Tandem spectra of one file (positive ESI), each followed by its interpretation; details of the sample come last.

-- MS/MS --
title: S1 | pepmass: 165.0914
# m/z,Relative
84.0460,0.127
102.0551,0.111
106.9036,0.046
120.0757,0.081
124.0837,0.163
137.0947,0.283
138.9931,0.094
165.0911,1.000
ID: Composition C10H13O2+; not identified further. A better scan would help confirm this. Elutes at 11.1 min.

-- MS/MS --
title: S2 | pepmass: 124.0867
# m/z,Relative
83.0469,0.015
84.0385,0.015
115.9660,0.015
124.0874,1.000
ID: Tentative composition C6H10N3+. A better scan would help confirm this. Elutes at 11.2 min.

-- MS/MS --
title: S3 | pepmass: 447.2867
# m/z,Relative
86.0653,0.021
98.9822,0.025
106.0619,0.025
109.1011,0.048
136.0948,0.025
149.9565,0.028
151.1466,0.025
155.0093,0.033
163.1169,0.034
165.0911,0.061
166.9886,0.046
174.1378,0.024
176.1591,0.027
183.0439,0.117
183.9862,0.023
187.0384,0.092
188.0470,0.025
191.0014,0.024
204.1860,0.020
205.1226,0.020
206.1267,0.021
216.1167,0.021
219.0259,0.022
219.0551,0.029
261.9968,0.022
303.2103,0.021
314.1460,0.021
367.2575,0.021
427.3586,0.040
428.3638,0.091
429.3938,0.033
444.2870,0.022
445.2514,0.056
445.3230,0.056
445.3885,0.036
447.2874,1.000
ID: Tentative composition C28H40NaO3+. Another ion of the same compound would help confirm this. Elutes at 11.2 min.

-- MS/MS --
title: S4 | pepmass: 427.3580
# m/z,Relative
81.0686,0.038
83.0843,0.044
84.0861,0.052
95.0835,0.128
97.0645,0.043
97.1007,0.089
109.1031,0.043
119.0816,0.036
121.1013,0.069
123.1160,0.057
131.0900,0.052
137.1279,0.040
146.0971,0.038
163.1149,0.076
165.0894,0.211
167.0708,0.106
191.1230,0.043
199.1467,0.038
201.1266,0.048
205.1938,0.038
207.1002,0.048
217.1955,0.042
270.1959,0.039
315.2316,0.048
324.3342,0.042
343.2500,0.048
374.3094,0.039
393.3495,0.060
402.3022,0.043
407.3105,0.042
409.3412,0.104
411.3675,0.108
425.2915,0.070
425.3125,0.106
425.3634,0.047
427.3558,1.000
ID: Tentative composition C29H47O2+. Elutes at 11.2 min.

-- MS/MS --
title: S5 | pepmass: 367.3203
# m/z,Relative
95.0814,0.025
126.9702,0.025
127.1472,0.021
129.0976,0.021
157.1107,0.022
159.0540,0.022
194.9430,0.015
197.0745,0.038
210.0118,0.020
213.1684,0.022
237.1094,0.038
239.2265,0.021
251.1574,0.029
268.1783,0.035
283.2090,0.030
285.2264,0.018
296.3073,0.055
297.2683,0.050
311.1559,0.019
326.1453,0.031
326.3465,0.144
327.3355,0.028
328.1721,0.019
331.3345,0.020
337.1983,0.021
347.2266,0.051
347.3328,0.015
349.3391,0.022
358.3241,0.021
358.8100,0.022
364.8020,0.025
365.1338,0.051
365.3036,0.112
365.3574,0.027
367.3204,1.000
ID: Tentative composition C21H44NaO3+. A better scan would help confirm this. Elutes at 11.3 min.

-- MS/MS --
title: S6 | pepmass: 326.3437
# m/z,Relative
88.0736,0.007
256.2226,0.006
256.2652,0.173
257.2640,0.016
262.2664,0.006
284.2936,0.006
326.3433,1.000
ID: Composition C21H44NO+; not identified further. A better scan would help confirm this. Elutes at 11.3 min.

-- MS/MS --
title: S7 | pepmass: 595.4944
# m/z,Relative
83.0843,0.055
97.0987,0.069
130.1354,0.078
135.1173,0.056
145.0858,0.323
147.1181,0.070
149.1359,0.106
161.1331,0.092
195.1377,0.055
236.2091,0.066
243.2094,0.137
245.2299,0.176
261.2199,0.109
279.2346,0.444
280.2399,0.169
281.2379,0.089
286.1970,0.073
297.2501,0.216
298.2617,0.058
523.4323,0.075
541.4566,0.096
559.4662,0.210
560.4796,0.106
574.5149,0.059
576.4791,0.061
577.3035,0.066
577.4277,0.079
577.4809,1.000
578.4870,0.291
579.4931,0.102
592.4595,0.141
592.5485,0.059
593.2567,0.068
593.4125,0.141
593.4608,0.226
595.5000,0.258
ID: Tentative composition C36H67O6+. Elutes at 11.3 min.

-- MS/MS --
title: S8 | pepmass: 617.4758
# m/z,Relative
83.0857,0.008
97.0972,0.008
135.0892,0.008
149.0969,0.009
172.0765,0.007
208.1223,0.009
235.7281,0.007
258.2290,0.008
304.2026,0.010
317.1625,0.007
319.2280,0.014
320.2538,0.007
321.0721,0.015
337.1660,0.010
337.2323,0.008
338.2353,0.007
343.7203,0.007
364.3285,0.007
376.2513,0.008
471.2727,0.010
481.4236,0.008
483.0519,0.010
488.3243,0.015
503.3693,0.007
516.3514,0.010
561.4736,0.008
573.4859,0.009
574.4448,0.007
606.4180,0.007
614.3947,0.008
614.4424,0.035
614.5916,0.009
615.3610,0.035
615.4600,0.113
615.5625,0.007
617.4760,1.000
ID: Tentative composition C36H66NaO6+. A better scan would help confirm this. Elutes at 11.3 min.

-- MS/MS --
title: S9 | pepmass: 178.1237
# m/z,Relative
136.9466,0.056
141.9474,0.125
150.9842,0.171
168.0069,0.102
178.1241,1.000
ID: Tentative composition C11H16NO+. Elutes at 11.3 min.

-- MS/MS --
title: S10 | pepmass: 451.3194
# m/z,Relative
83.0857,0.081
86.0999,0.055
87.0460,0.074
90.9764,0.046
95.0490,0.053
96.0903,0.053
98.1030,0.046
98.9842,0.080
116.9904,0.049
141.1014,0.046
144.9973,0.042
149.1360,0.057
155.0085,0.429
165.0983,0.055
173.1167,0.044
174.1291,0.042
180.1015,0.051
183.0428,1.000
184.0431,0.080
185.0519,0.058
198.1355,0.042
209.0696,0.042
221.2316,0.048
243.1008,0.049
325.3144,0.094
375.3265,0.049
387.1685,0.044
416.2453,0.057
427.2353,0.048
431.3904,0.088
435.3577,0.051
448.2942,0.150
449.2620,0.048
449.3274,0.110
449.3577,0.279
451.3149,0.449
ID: Tentative composition C23H48O6P+. A better scan would help confirm this. Elutes at 11.3 min.

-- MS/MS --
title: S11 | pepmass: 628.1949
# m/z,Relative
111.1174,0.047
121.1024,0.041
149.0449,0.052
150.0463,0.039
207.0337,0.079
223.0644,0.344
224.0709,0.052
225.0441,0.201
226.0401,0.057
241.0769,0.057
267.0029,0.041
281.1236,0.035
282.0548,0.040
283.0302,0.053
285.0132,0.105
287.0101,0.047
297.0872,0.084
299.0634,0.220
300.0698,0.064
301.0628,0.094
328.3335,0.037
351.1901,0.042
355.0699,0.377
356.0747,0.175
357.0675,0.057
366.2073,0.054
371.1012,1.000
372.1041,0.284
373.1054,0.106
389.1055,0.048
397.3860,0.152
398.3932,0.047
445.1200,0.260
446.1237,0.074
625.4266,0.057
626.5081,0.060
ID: Reads as siloxane background ion. Estimated probability 0.95. Elutes at 11.4 min.

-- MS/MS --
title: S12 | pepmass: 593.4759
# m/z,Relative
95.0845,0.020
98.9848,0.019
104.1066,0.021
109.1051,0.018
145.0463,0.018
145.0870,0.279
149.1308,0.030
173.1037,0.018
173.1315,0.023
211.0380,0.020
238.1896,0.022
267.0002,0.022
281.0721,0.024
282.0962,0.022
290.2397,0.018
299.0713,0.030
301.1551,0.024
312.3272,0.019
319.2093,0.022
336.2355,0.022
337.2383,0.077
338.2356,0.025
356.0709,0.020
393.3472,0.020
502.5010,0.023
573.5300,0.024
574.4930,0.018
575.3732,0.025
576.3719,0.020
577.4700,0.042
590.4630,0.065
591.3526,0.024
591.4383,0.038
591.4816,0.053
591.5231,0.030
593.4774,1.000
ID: Tentative composition C36H65O6+. A better scan would help confirm this. Estimated probability 0.51. Elutes at 11.4 min.
Annotated peaks: 145.0870 C7H13O3+; 337.2383 C20H33O4+; 593.4774 C36H65O6+ precursor

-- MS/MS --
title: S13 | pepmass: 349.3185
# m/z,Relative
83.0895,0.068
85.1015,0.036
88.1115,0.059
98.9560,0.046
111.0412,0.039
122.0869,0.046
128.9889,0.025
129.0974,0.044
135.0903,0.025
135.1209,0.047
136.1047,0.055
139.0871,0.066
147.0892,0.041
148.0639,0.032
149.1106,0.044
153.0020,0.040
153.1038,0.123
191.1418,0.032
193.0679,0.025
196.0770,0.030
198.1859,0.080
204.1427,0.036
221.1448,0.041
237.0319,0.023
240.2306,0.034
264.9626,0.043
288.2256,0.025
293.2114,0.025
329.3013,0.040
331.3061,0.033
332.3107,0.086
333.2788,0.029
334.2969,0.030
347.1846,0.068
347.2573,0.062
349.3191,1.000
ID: Losses from the precursor: H2O to 331.3061. By mass alone: 139.0871 C7H11N2O+, 88.1115 C5H14N+, 85.1015 C6H13+. No formula scored well. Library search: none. Elutes at 11.4 min.

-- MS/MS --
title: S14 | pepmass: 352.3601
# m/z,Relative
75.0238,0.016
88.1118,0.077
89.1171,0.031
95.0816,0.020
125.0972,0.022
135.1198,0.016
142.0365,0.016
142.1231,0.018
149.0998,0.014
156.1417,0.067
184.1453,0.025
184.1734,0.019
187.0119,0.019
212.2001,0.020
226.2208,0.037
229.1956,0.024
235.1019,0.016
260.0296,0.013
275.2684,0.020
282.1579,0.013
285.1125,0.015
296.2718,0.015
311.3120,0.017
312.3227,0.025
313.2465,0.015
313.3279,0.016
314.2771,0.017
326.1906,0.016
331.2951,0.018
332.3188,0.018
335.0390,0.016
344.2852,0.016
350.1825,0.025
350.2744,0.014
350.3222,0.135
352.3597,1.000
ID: Tentative composition C23H46NO+. A better scan would help confirm this. Elutes at 11.5 min.

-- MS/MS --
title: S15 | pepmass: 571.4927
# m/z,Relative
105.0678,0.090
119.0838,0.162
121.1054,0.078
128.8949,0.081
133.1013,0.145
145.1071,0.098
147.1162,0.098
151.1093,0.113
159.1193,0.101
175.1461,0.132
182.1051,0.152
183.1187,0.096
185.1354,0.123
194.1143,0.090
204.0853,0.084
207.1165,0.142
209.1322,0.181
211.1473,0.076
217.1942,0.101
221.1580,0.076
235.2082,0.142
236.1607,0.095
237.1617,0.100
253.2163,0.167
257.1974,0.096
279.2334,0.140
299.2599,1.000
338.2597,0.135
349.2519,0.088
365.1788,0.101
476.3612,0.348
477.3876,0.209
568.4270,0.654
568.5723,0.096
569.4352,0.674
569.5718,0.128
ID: Tentative composition C34H67O6+. A better scan would help confirm this. Some main peaks are unassigned, so the spectrum may be mixed. Elutes at 11.5 min.

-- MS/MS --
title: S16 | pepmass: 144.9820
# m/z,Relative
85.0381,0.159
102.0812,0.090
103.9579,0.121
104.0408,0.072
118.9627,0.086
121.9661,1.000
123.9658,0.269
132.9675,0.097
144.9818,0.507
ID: Reads as inorganic or metal-containing ion. Estimated probability 0.80. Elutes at 11.5 min.

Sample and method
Organism or sample type: Mus musculus
Acquired on: maXis
Preparation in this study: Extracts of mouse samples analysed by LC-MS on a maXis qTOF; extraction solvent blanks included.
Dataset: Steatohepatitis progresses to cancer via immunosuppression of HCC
Tags: HCC, NAFLD, NASH
